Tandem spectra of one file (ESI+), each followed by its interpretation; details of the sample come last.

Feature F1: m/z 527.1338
[121.0279, 100](C7H5O2+) [255.0652, 57](C15H11O4+) [281.0810, 29] [407.0774, 6] [465.0991, 5] [401.1029, 3] [267.0630, 2] [111.0434, 2] [255.0962, 2] [363.0899, 2] [223.1991, 2] [100.8927, 1]
Annotation?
Tentative composition C30H23O9+. Retention 11.8 min.

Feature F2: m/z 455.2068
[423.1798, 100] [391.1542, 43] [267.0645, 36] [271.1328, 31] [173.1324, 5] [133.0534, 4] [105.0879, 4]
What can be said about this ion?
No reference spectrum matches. No formula scored well. Neutral losses: CH4O to 423.1798. Retention 11.6 min.

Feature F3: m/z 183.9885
[165.9779, 100](C7H4NS2+ (H2O lost)) [108.0023, 10](C6H4S+•) [122.0055, 10](C6H4NS+ (CH2OS lost)) [138.9667, 5] [130.0395, 4] [183.9888, 3](precursor) [120.0436, 2] [165.9545, 1] [166.9856, 1]
Identity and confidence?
[M+H]+ of C7H5NOS2; best candidate, uncertain: 2-hydroxysulfanyl-1,3-benzothiazole, OSc1nc2ccccc2s1. Retention 12.1 min.
Chance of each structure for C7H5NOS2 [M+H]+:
- 2-hydroxysulfanyl-1,3-benzothiazole, OSc1nc2ccccc2s1 (0.59)
- none of these (0.41)

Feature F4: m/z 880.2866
[177.0545, 100](C10H9O3+) [169.0493, 17](C8H9O4+) [145.0282, 9](C9H5O2+) [109.0281, 9](C6H5O2+) [127.0386, 6](C6H7O3+) [285.0757, 5](C16H13O5+) [605.0146, 3] [541.4969, 2] [117.0326, 2] [562.2955, 2] [130.0694, 2]
Best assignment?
Tentatively COc1cc(C=CC(=O)OCC2OC(COC(C)=O)(OC3OC(COC(C)=O)C(O)C(OC(C)=O)C3OC(C)=O)C(OC(=O)C=Cc3ccc(O)c(OC)c3)C2O)ccc1O or a related isomer (C40H46O21, [M+NH4]+). Likely class: Carboxylic acids and derivatives. Retention 12.4 min.
Chance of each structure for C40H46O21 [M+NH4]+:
- COc1cc(C=CC(=O)OCC2OC(COC(C)=O)(OC3OC(COC(C)=O)C(OC(C)=O)C(O)C3OC(C)=O)C(OC(=O)C=Cc3ccc(O)c(OC)c3)C2O)ccc1O (0.30)
- COc1cc(C=CC(=O)OCC2OC(COC(C)=O)(OC3OC(COC(C)=O)C(O)C(OC(C)=O)C3OC(C)=O)C(OC(=O)C=Cc3ccc(O)c(OC)c3)C2O)ccc1O (0.19)
- COc1cc(C=CC(=O)OCC2OC(COC(C)=O)(OC3OC(COC(C)=O)C(OC(C)=O)C(OC(C)=O)C3O)C(OC(=O)C=Cc3ccc(O)c(OC)c3)C2O)ccc1O (0.09)
- none of these (0.42)

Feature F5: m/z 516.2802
[233.1898, 100](C16H25O+) [191.1429, 59](C13H19O+) [215.1796, 28](C16H23+) [113.0962, 15](C7H13O+) [177.1264, 10](C12H17O+) [189.1640, 10](C14H21+) [175.1480, 9](C13H19+) [119.0857, 7](C9H11+) [183.9012, 6] [380.9974, 6]
What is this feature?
Tentative composition C25H42NO10+. Retention 11.7 min.

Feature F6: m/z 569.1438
[283.0599, 100](C16H11O5+) [313.0704, 92](C17H13O6+) [121.0279, 72](C7H5O2+) [569.1436, 68](precursor) [433.0913, 55](C24H17O8+) [449.1219, 42](C25H21O8+) [314.0778, 31](C17H14O6+•) [405.0977, 25] [269.0807, 17](C16H13O4+) [541.1441, 17] [295.0966, 15](C18H15O4+) [285.0759, 15](C16H13O5+) [255.0647, 11](C15H11O4+) [296.0678, 11](C17H12O5+•) [329.1029, 11] [121.0383, 9] [420.1134, 7] [448.1135, 7] [434.1001, 6] [321.1654, 6] [391.7766, 6] [551.1296, 5]
What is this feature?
Tentative composition C32H25O10+. Retention 11.5 min.

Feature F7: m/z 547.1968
[147.0437, 100](C9H7O2+) [503.2616, 80] [383.1489, 49](C22H23O6+) [443.2403, 21] [368.1232, 20] [231.1011, 17](C14H15O3+) [461.2514, 17] [291.1013, 12](C19H15O3+) [167.0701, 12](C9H11O3+) [229.0839, 11] [323.1295, 10] [299.1973, 10] [308.1050, 9] [290.0927, 9] [119.0488, 8](C8H7O+) [319.0945, 8](C20H15O4+) [341.2086, 8] [353.1044, 7] [327.1927, 7] [121.0283, 6](C7H5O2+) [351.1190, 6] [293.0837, 6]
Identity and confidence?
Tentative composition C31H31O9+. Retention 12.1 min.

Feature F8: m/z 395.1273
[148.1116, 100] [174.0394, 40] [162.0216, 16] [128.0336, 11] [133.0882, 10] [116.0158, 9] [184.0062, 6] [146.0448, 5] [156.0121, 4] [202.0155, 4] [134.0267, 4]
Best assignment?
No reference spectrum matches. Tentative formulas, best first: C18H23N2O6S+ 0.82. Top candidate: [M+H]+ of C18H22N2O6S. Under C18H23N2O6S+: fragments: 184.0062 C7H6NO3S+, 174.0394 C6H8NO5+, 162.0216 C5H8NO3S+, 148.1116 C10H14N+, 146.0448 C5H8NO4+, 128.0336 C5H6NO3+, 116.0158 C4H6NOS+. Retention 12.1 min.

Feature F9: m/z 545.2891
[277.2162, 100](C18H29O2+) [295.2269, 58](C18H31O3+) [249.2213, 29](C17H29O+) [259.2057, 14](C18H27O+) [231.2110, 13](C17H27+) [137.0960, 13](C9H13O+) [287.1187, 12](C13H21NO4S+•) [241.1951, 11](C18H25+) [398.2354, 11](C21H36NO4S+) [181.1225, 10](C11H17O2+) [149.1324, 10](C11H17+) [121.1011, 9](C9H13+) [95.0854, 9](C7H11+) [161.1326, 8](C12H17+) [147.1168, 8](C11H15+) [179.1431, 7](C12H19O+) [165.1275, 7](C11H17O+) [135.1169, 7](C10H15+) [352.2308, 7] [81.0697, 7](C6H9+) [139.1116, 6](C9H15O+) [93.0699, 6](C7H9+)
Which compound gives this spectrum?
Tentative composition C26H45N2O8S+. Retention 11.9 min.

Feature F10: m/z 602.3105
[344.1397, 100](C15H24N2O5S+•) [455.2568, 94](C23H39N2O5S+) [242.1206, 80](C12H20NO2S+) [352.2300, 40](C20H34NO2S+) [277.2159, 20](C18H29O2+) [231.0431, 14] [224.1099, 12](C12H18NOS+) [345.1472, 11](C15H25N2O5S+) [295.2263, 9](C18H31O3+) [326.2145, 9](C18H32NO2S+) [409.2517, 9](C22H37N2O3S+) [335.2031, 9](C20H31O2S+) [95.0852, 8](C7H11+) [216.0558, 8] [334.2199, 7](C20H32NOS+) [527.2770, 7](C26H43N2O7S+ (C2H5NO2 lost)) [81.0696, 6](C6H9+) [249.2210, 6](C17H29O+) [137.1321, 6](C10H17+) [233.0589, 6] [309.1879, 6](C18H29O2S+) [325.2196, 5]
Best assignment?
Tentative composition C28H48N3O9S+. The call may need more than this one scan. Retention 11.8 min.

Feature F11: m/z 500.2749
[195.0025, 100](C3H9NaO6P+) [306.2781, 13](C20H36NO+) [191.7809, 7] [387.1057, 6]
Best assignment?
Tentative composition C23H44NNaO7P+. Likely class: Glycerophospholipids. Retention 12.3 min.
Chance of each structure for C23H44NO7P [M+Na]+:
- GP-NAE 18:2, CCCCCC=CCC=CCCCCCCCC(=O)NCCOP(=O)(O)OCC(O)CO (0.30)
- none of these (0.70)

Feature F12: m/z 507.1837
[289.0529, 100](C9H14NaO9+) [175.1477, 24](C13H19+) [245.0631, 8](C8H14NaO7+) [335.2554, 4] [271.0440, 4](C11H11O8+) [338.6922, 3] [404.3215, 3] [203.0514, 3] [313.1458, 3]
What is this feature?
Tentative composition C23H32NaO11+. Retention 11.7 min.

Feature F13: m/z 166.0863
[120.0439, 100](C7H6NO+ (C2H6O lost)) [121.0518, 86](C7H7NO+•) [138.0546, 33](C7H8NO2+ (C2H4 lost)) [111.0435, 19](C6H7O2+ (C3H5N lost)) [121.0394, 12] [149.0831, 10](C9H11NO+•) [116.9717, 5] [92.0490, 4](C6H6N+ (C3H6O2 lost)) [94.0411, 4] [124.0865, 3] [88.0210, 2] [95.0737, 2]
Best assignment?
[M+H]+ of C9H11NO2; best candidate, uncertain: (NE)-N-[(4-ethoxyphenyl)methylidene]hydroxylamine, CCOc1ccc(C=NO)cc1. Retention 12.3 min.
Chance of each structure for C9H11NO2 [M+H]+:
- (NE)-N-[(4-ethoxyphenyl)methylidene]hydroxylamine, CCOc1ccc(C=NO)cc1 (0.68)
- 4-(1-oxidoazetidin-1-ium-1-yl)phenol, [O-][N+]1(c2ccc(O)cc2)CCC1 (0.05)
- none of these (0.27)

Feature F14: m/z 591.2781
[591.2775, 100](precursor) [547.2870, 45](C28H44NaO9+ (CO2 lost)) [271.0423, 17](C9H12NaO8+) [505.2775, 11](C28H41O8+ (CH3NaO3 lost)) [227.0530, 5] [250.7148, 4] [346.3376, 4] [226.0134, 4] [90.9936, 4] [141.8430, 4] [133.8925, 3]
Identity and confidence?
Likely formula C29H44O11 ([M+Na]+, ion C29H44NaO11+). Retention 12.2 min.

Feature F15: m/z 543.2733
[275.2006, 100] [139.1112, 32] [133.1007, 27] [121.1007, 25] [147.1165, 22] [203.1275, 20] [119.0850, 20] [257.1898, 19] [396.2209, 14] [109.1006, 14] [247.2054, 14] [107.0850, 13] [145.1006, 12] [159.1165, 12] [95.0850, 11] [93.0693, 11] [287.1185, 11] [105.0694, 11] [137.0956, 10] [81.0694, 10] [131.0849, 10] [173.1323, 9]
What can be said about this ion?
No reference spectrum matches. No formula scored well. Small ions: 173.1323 C13H17+, 159.1165 C12H15+, 147.1165 C11H15+, 145.1006 C11H13+, 139.1112 C9H15O+, 137.0956 C9H13O+, 133.1007 C10H13+, 131.0849 C10H11+, 121.1007 C9H13+, 119.0850 C9H11+, 109.1006 C8H13+, 107.0850 C8H11+, 105.0694 C8H9+, 95.0850 C7H11+, 93.0693 C7H9+, 81.0694 C6H9+. Retention 11.5 min.

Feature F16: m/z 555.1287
[255.0649, 100](C15H11O4+) [419.0768, 43] [281.0803, 22](C17H13O4+) [283.0597, 19](C16H11O5+) [121.0280, 9](C7H5O2+) [391.0819, 8] [537.1183, 6] [401.0655, 6](C23H13O7+) [383.0920, 6] [373.0698, 5](C22H13O6+) [269.0814, 4] [255.0342, 3] [299.0550, 3] [417.0994, 3] [405.0194, 3] [307.1885, 2] [170.1905, 2]
What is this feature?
Likely formula C31H22O10 ([M+H]+, ion C31H23O10+). Retention 11.9 min.

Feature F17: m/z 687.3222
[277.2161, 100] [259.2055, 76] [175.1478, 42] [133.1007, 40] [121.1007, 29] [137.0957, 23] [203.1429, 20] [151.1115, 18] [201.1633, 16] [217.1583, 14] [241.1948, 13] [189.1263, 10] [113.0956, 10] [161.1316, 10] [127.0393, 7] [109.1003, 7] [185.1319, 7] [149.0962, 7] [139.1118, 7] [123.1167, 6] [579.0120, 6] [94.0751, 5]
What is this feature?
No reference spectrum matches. Tentative formulas, best first: C33H51O15+ 0.87. Top candidate: [M+H]+ of C33H50O15. Under C33H51O15+: peaks explained: 277.2161 C18H29O2+, 259.2055 C18H27O+, 241.1948 C18H25+, 217.1583 C15H21O+, 203.1429 C14H19O+, 201.1633 C15H21+, 189.1263 C13H17O+, 185.1319 C14H17+, 175.1478 C13H19+, 161.1316 C12H17+, 151.1115 C10H15O+, 149.0962 C10H13O+, 139.1118 C9H15O+, 137.0957 C9H13O+, 133.1007 C10H13+, 127.0393 C6H7O3+, 123.1167 C9H15+, 121.1007 C9H13+, 113.0956 C7H13O+, 109.1003 C8H13+. Retention 11.5 min.

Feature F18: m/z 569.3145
[425.3409, 100](C29H45O2+) [203.1430, 39](C14H19O+) [207.1743, 30](C14H23O+) [471.3462, 26](C30H47O4+ (H2O4S lost)) [189.1637, 23](C14H21+) [199.1480, 14](C15H19+) [135.1168, 8](C10H15+) [203.1792, 8](C15H23+) [407.3304, 7](C29H43O+) [121.0282, 6](C7H5O2+) [397.1676, 6](C20H29O6S+) [443.3519, 6](C29H47O3+) [201.1638, 6](C15H21+) [175.1480, 6](C13H19+) [187.1481, 6](C14H19+) [221.1537, 5](C14H21O2+) [215.1797, 5](C16H23+) [119.0853, 5](C9H11+) [351.1628, 5] [133.1011, 5](C10H13+) [147.1168, 4](C11H15+) [159.1166, 4]
Identity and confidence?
Likely formula C30H48O8S ([M+H]+, ion C30H49O8S+). Retention 11.6 min.

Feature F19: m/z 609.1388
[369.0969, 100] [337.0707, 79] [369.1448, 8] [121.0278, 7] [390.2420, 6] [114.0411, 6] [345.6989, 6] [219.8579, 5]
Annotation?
Tentative composition C32H26NaO11+. Another ion of the same compound would help confirm this. Retention 11.8 min.

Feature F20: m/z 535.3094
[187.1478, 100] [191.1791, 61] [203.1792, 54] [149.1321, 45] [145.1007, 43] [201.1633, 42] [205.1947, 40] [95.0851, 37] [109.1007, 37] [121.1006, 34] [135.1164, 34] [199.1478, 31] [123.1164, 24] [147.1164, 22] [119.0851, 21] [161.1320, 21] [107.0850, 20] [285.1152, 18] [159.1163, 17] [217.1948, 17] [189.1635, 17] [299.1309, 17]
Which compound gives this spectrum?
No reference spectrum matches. Tentative formulas, best first: C30H47O6S+ 0.65. Top candidate: [M+H]+ of C30H46O6S. Under C30H47O6S+: assigned ions: 299.1309 C15H23O4S+, 285.1152 C14H21O4S+, 217.1948 C16H25+, 205.1947 C15H25+, 203.1792 C15H23+, 201.1633 C15H21+, 199.1478 C15H19+, 191.1791 C14H23+, 189.1635 C14H21+, 187.1478 C14H19+, 161.1320 C12H17+, 159.1163 C12H15+, 149.1321 C11H17+, 147.1164 C11H15+, 145.1007 C11H13+, 135.1164 C10H15+, 123.1164 C9H15+, 121.1006 C9H13+, 119.0851 C9H11+, 109.1007 C8H13+, 107.0850 C8H11+, 95.0851 C7H11+. Retention 12.4 min.

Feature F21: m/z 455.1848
[250.1257, 100](C14H20NOS+) [208.1686, 14](C13H22NO+) [248.1102, 11](C14H18NOS+) [162.0208, 11] [176.1425, 10](C12H18N+) [280.1379, 8](C11H22NO7+) [405.1750, 7] [363.1366, 7](C18H23N2O4S+ (C3H8O3 lost)) [131.9566, 6] [102.9249, 6]
What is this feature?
Tentative composition C21H31N2O7S+. Retention 12.1 min.
Chance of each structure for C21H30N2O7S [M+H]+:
- CCc1cccc(C)c1N(C(=O)CSCC(NC(=O)CC(=O)O)C(=O)O)C(C)COC (0.48)
- none of these (0.52)

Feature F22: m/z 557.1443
[419.1125, 100](C24H19O7+) [255.0651, 93](C15H11O4+) [121.0279, 89](C7H5O2+) [137.0229, 66](C7H5O3+) [295.0962, 64](C18H15O4+) [421.0920, 33] [539.1313, 28](C31H23O9+ (H2O lost)) [431.1118, 17](C25H19O7+) [557.1433, 16](precursor) [153.0547, 10](C8H9O3+) [401.1079, 9] [285.0767, 9] [521.1268, 8] [508.9055, 7] [311.0923, 7] [267.0620, 6] [385.1074, 6] [130.1709, 6] [279.0637, 6](C17H11O4+) [281.0804, 6](C17H13O4+) [81.9167, 5]
Best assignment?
Likely formula C31H24O10 ([M+H]+, ion C31H25O10+). Retention 11.5 min.

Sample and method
Species: Sorghum bicolor
Instrument: Orbitrap Fusion
Preparation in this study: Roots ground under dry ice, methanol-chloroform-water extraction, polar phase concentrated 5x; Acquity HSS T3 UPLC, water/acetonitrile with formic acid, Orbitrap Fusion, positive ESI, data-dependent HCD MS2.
Sample: method: HSS T3 reversed-phase LC, positive ESI, Orbitrap Fusion; strain: accession PI56; material: root
Title: Sorghum Root Metabolomics
Repository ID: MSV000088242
